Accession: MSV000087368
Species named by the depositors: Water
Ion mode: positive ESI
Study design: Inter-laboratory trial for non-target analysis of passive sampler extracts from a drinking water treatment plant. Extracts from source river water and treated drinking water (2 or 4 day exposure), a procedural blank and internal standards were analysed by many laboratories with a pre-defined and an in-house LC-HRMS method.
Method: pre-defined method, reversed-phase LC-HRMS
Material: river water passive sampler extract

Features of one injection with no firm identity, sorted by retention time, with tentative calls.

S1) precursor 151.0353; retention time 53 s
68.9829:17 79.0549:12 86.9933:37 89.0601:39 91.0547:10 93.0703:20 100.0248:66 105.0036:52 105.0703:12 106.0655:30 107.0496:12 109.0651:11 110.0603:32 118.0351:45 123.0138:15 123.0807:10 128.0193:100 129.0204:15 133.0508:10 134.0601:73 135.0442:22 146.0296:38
Likely magnesium adduct ion: MgC5H7N2O2+. A better scan would help confirm this.

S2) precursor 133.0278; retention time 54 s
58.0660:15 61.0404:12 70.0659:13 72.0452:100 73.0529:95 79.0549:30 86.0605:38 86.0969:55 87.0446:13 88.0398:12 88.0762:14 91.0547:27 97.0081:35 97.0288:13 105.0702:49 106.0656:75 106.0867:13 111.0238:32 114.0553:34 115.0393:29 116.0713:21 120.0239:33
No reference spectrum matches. No confident formula. Mass differences fit 2 H2O to 97.0081. By mass alone: 97.0288 C5H5O2+, 86.0605 C4H8NO+.

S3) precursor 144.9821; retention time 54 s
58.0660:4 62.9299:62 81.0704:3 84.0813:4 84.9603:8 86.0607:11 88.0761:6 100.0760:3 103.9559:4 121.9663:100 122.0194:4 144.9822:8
Likely iron adduct ion: FeC3H7NO2+.

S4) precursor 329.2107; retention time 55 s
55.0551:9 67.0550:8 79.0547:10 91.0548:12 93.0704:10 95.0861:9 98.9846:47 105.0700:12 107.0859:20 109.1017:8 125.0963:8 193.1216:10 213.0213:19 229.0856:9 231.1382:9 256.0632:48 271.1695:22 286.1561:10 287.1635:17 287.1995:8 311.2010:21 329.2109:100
Likely formula C21H28O3 ([M+H]+, ion C21H29O3+). Likely class: Benzopyrans.
Fragment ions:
329.2109: precursor
311.2010: C21H27O2+ (loss of H2O)
271.1695: C18H23O2+ (loss of C3H6O)
231.1382: C15H19O2+ (loss of C6H10O)
229.0856: C14H13O3+
125.0963: C8H13O+
109.1017: C8H13+
107.0859: C8H11+
105.0700: C8H9+
95.0861: C7H11+
93.0704: C7H9+
91.0548: C7H7+
79.0547: C6H7+
67.0550: C5H7+
55.0551: C4H7+
Candidates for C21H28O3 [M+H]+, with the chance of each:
CCCCCc1cc(O)c2c(c1)OC(C)(C)C1=C2CC(C)CC1=O 0.11
CCCCCc1cc(O)c2c(c1)OC(C)(C)C1=C2C(=O)C(C)CC1 0.05
other 0.84

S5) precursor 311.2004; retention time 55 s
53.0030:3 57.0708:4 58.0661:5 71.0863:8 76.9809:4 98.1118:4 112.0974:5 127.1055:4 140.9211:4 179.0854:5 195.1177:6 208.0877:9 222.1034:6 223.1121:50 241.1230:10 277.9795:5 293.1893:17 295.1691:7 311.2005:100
Likely Cannabinol, CCCCCc1cc(O)c2c(c1)OC(C)(C)c1ccc(C)cc1-2 or a close isomer (C21H26O2, [M+H]+).
Fragment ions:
311.2005: precursor
295.1691: C20H23O2+ (loss of CH4)
241.1230: C16H17O2+ (loss of C5H10)
223.1121: C16H15O+ (loss of C5H12O)
195.1177: C15H15+
179.0854: C14H11+
71.0863: C5H11+
57.0708: C4H9+
53.0030: C3HO+
Candidates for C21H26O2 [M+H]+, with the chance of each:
Cannabinol, CCCCCc1cc(O)c2c(c1)OC(C)(C)c1ccc(C)cc1-2 0.38
Cannabinodiol, C=C(C)c1ccc(C)cc1-c1c(O)cc(CCCCC)cc1O 0.05
other 0.57

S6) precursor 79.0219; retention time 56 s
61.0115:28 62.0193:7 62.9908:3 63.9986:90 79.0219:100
Ion formula probably C2H7OS+.
Fragment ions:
79.0219: precursor
61.0115: C2H5S+ (loss of H2O)
Candidates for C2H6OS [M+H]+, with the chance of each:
Dimethyl sulfoxide, C[S+](C)[O-] 0.31
2-Mercaptoethanol, OCCS 0.04
other 0.65

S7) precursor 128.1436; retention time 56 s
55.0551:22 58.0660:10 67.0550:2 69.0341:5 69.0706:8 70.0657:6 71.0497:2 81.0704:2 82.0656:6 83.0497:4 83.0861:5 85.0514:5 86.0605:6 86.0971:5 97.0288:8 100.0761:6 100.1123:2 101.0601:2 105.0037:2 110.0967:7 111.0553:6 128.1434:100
Ion formula probably C8H18N+.
Fragment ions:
128.1434: precursor
100.1123: C6H14N+ (loss of C2H4)
86.0971: C5H12N+ (loss of C3H6)
83.0861: C6H11+ (loss of C2H7N)
70.0657: C4H8N+ (loss of C4H10)
69.0706: C5H9+ (loss of C3H9N)
67.0550: C5H7+ (loss of C3H11N)
58.0660: C3H8N+ (loss of C5H10)
55.0551: C4H7+ (loss of C4H11N)

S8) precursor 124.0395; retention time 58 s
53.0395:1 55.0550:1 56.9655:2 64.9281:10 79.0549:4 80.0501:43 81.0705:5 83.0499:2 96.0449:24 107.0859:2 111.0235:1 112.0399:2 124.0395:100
Tentatively nicotinic acid, O=C(O)c1cccnc1 (C6H5NO2, [M+H]+). Likely class: Pyridines and derivatives. A better scan would help confirm this.
Fragment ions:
124.0395: precursor
96.0449: C5H6NO+ (loss of CO)
80.0501: C5H6N+ (loss of CO2)
Candidates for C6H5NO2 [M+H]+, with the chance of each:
nicotinic acid, O=C(O)c1cccnc1 0.56
Isonicotinic acid, O=C(O)c1ccncc1 0.09
1,4-dihydrofuro[3,4-b]pyrrol-6-one, O=C1OCc2cc[nH]c21 0.04
other 0.31

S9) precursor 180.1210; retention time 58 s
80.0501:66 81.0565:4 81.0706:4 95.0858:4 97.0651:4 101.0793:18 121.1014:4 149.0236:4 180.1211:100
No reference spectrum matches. No confident formula.

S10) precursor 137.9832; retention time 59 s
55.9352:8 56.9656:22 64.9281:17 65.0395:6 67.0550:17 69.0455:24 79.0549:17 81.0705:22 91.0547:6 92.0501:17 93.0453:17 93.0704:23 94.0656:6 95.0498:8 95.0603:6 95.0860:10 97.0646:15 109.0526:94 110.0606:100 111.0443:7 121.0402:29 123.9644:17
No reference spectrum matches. No confident formula.

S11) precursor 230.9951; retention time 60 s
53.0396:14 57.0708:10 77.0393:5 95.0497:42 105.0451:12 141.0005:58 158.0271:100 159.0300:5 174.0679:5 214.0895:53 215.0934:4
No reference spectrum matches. No confident formula. By mass alone: 95.0497 C6H7O+.

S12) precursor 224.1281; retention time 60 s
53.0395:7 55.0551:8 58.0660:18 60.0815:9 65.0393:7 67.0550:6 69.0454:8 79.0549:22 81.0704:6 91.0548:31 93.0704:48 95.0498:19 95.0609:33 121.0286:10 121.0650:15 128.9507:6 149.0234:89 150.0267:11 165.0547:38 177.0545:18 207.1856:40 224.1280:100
Ion formula probably C12H18NO3+.
Fragment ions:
224.1280: precursor
165.0547: C9H9O3+ (loss of C3H9N)
121.0650: C8H9O+
121.0286: C7H5O2+
95.0498: C6H7O+
93.0704: C7H9+
91.0548: C7H7+
81.0704: C6H9+
79.0549: C6H7+
67.0550: C5H7+
65.0393: C5H5+
60.0815: C3H10N+
58.0660: C3H8N+
55.0551: C4H7+
53.0395: C4H5+

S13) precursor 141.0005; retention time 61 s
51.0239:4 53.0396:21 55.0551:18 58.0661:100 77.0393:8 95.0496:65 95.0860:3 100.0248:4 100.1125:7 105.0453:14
Composition C6H5O2S+; not identified further. Another ion of the same compound would help confirm this. Much of the strong signal is not assigned to this ion.

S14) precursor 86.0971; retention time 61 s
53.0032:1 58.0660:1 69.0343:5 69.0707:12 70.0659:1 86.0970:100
Ion formula probably C5H12N+.
Fragment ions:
86.0970: precursor
70.0659: C4H8N+ (loss of CH4)
69.0707: C5H9+ (loss of NH3)
58.0660: C3H8N+ (loss of C2H4)

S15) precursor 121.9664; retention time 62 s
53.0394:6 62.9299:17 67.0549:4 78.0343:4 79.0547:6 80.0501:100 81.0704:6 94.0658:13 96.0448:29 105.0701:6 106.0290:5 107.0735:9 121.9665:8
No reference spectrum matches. No confident formula.

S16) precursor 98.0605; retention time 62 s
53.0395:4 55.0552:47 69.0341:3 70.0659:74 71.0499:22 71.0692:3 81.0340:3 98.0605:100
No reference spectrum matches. No confident formula. Mass differences fit HCN to 71.0499, CO to 70.0659, HNCO to 55.0552.

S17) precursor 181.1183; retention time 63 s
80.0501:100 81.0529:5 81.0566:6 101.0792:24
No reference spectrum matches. Formula candidates: C6H17N2O4+ 0.30.

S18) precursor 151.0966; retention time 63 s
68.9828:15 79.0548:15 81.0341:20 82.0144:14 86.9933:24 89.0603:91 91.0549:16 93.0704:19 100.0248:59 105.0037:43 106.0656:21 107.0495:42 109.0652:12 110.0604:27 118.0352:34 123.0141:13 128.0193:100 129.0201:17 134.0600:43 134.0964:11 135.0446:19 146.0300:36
Ion formula probably C6H15O4+. Much of the strong signal is not assigned to this ion.

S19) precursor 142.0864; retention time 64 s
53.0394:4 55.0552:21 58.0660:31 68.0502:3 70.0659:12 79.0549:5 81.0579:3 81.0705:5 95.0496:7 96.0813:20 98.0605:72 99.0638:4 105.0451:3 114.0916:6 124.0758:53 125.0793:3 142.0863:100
Likely formula C7H11NO2 ([M+H]+, ion C7H12NO2+).
Fragment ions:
142.0863: precursor
124.0758: C7H10NO+ (loss of H2O)
114.0916: C6H12NO+ (loss of CO)
98.0605: C5H8NO+ (loss of C2H4O)
96.0813: C6H10N+ (loss of CH2O2)
95.0496: C6H7O+ (loss of CH5NO)
81.0705: C6H9+ (loss of CH3NO2)
79.0549: C6H7+ (loss of CH5NO2)
70.0659: C4H8N+ (loss of C3H4O2)
68.0502: C4H6N+ (loss of C3H6O2)
58.0660: C3H8N+ (loss of C4H4O2)
55.0552: C4H7+ (loss of C3H5NO2)
53.0394: C4H5+ (loss of C3H7NO2)

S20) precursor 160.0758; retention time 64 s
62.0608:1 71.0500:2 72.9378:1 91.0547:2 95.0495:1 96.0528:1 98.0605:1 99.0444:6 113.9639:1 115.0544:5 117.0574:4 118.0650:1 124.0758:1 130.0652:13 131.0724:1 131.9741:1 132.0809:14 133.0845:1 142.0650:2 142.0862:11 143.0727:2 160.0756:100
Likely formula C10H9NO ([M+H]+, ion C10H10NO+).
Fragment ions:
160.0756: precursor
143.0727: C10H9N+•
142.0650: C10H8N+ (loss of H2O)
132.0809: C9H10N+ (loss of CO)
130.0652: C9H8N+ (loss of CH2O)
118.0650: C8H8N+ (loss of C2H2O)
117.0574: C8H7N+•
115.0544: C9H7+ (loss of CH3NO)
95.0495: C6H7O+ (loss of C4H3N)
91.0547: C7H7+ (loss of C3H3NO)
71.0500: C4H7O+ (loss of C6H3N)

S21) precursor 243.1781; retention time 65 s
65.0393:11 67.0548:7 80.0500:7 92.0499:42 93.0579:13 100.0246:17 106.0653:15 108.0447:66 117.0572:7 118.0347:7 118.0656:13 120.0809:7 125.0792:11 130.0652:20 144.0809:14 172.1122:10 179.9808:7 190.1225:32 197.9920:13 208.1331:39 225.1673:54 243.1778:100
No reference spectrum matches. No confident formula. Mass differences fit H2O to 225.1673. By mass alone: 67.0548 C5H7+.

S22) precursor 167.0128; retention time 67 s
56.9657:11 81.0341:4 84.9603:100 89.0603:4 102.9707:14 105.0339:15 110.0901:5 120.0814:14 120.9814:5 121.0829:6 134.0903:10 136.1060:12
Likely inorganic or metal-containing ion.
